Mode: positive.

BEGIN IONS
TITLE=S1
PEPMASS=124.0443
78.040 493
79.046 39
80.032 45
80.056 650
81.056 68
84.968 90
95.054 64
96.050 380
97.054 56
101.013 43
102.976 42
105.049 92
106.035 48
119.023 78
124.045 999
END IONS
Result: Losses from the precursor: CO to 96.050, CO2 to 80.056, CH2O2 to 78.040. No confident formula. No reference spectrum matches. Retention 24 s.

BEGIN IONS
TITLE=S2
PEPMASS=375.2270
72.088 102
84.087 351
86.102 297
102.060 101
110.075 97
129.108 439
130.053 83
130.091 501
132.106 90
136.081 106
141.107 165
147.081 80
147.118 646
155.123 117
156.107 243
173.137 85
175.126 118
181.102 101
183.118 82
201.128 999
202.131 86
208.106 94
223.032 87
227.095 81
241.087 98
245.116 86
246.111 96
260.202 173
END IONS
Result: Ion formula probably C16H31N4O6+. This scan alone may not settle the call. Some main peaks are unassigned, so the spectrum may be mixed. Retention 34 s.

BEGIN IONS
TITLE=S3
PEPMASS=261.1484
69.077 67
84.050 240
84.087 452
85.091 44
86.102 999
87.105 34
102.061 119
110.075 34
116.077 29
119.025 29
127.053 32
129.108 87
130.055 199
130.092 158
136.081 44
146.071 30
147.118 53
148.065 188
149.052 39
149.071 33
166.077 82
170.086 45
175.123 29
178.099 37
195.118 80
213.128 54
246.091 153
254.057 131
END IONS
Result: Ion formula probably C11H21N2O5+. This scan alone may not settle the call. Some main peaks are unassigned, so the spectrum may be mixed. Retention 38 s.

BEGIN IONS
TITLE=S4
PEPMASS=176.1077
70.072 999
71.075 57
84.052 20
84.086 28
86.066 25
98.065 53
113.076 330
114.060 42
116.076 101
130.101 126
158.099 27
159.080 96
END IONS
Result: Ion formula probably C11H14NO+. This ion alone may not settle the call. Some main peaks are unassigned, so the spectrum may be mixed. Retention 16 s.

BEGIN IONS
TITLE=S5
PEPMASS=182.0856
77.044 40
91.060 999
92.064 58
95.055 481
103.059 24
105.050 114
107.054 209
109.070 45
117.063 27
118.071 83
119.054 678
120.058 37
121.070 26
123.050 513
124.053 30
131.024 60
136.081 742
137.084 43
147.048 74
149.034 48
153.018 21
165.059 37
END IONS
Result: Losses from the precursor: CH2O2 to 136.081, C2H5NO2 to 107.054. No confident formula. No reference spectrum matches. Retention 22 s.

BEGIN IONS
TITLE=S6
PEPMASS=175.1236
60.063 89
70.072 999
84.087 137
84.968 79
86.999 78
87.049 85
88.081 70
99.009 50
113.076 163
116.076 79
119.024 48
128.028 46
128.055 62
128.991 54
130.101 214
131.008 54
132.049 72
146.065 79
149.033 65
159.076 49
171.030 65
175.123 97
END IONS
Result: Losses from the precursor: CH3NO to 130.101. No confident formula. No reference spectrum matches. Retention 35 s.

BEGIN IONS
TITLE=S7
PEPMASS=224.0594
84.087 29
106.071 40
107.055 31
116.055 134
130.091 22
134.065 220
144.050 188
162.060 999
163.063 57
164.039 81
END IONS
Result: Ion formula probably C7H14NO5S+. This ion alone may not settle the call. (p = 0.67). Retention 40 s.
Annotated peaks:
  164.039 C5H10NO3S+
  162.060 C6H12NO2S+
  144.050 C6H10NOS+
  134.065 C5H12NOS+
  116.055 C5H10NS+
  106.071 C4H12NS+

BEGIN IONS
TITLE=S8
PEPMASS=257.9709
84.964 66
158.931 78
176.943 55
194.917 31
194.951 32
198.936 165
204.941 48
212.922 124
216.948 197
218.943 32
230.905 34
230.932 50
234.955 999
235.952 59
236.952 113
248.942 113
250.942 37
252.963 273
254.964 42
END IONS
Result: Likely inorganic or metal-containing ion. (p = 0.80). Retention 5 s.

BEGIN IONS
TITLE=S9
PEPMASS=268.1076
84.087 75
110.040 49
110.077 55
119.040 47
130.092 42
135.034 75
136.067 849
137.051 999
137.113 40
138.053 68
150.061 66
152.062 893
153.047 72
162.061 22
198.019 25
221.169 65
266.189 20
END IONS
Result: Ion formula probably C10H14N5O4+. This scan alone may not settle the call. Some main peaks are unassigned, so the spectrum may be mixed. Retention 39 s.

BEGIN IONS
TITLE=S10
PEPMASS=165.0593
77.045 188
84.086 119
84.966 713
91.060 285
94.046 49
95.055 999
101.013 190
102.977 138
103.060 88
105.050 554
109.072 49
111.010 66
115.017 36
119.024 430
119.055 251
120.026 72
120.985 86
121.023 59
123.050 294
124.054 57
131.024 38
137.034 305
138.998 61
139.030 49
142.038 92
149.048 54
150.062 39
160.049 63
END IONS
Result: Likely inorganic or metal-containing ion. This scan alone may not settle the call. (p = 0.61). Retention 24 s.

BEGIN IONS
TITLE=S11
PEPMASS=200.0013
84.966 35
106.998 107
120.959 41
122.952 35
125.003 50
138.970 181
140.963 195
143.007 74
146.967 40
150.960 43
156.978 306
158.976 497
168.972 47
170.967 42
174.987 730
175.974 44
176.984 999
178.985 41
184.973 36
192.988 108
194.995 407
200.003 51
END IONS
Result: Likely inorganic or metal-containing ion. (p = 0.80). Retention 4 s.

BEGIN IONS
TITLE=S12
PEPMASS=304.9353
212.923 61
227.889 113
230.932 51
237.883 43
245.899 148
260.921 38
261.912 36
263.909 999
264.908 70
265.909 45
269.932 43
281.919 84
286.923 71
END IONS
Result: Likely inorganic or metal-containing ion. (p = 0.80). Retention 7 s.

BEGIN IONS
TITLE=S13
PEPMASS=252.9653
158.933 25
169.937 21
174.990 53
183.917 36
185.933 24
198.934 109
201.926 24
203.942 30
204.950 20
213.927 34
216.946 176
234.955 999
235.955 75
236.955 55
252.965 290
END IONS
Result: Likely inorganic or metal-containing ion. (p = 0.80). Retention 4 s.

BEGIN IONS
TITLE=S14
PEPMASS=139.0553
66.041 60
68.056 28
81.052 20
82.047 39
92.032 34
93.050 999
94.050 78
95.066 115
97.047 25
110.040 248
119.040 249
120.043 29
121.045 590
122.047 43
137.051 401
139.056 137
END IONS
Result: Losses from the precursor: H2O to 121.045, CO2 to 95.066, CH2O2 to 93.050. No confident formula. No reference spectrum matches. Retention 26 s.

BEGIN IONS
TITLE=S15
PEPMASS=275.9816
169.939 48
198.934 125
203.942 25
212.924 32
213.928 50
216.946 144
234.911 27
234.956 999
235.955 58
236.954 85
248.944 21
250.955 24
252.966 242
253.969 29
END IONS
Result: Likely inorganic or metal-containing ion. (p = 0.80). Retention 8 s.

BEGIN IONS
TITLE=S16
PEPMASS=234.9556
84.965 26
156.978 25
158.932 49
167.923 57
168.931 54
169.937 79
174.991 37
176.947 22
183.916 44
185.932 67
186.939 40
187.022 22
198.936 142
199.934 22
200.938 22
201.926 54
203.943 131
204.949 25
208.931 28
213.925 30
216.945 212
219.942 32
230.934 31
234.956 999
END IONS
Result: Likely inorganic or metal-containing ion. (p = 0.80). Retention 3 s.

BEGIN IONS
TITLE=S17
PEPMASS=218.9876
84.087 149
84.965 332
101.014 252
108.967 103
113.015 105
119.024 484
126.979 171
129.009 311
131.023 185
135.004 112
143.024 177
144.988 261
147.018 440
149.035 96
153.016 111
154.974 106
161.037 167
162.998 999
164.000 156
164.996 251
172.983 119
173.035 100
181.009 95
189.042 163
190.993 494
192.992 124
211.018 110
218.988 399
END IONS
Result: Losses from the precursor: CO to 190.993, CH2O2 to 172.983, C2H2O3 to 144.988. No confident formula. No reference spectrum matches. Retention 21 s.

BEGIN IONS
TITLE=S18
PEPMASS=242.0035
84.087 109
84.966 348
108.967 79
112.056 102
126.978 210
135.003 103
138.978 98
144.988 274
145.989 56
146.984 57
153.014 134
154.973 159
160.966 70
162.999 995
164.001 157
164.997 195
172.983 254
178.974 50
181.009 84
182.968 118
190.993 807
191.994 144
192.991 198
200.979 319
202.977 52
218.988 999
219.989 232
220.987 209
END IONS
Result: Likely inorganic or metal-containing ion. (p = 0.80). Retention 21 s.

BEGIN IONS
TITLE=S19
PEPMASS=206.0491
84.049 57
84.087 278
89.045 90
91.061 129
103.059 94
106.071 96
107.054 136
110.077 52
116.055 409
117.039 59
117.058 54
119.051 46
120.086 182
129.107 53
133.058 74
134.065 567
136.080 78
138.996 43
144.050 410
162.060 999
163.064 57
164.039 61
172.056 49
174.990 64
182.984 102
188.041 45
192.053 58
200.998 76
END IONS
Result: Ion formula probably C7H12NO4S+. This scan alone may not settle the call. (p = 0.74). Retention 41 s.
Annotated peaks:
  164.039 C5H10NO3S+
  162.060 C6H12NO2S+
  144.050 C6H10NOS+
  134.065 C5H12NOS+
  107.054 C4H11OS+
  103.059 C5H11S+

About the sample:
Species: Mus musculus
MS platform: impact
Health: healthy
Time: day 10 post-infection
Infection phase: post
Latitude and longitude as deposited: 32.84 N, 117.26 W
Extract: 50% methanol
Treatment: uninfected control
Method: LC-MS C18 positive ESI, maXis Impact
Material: feces
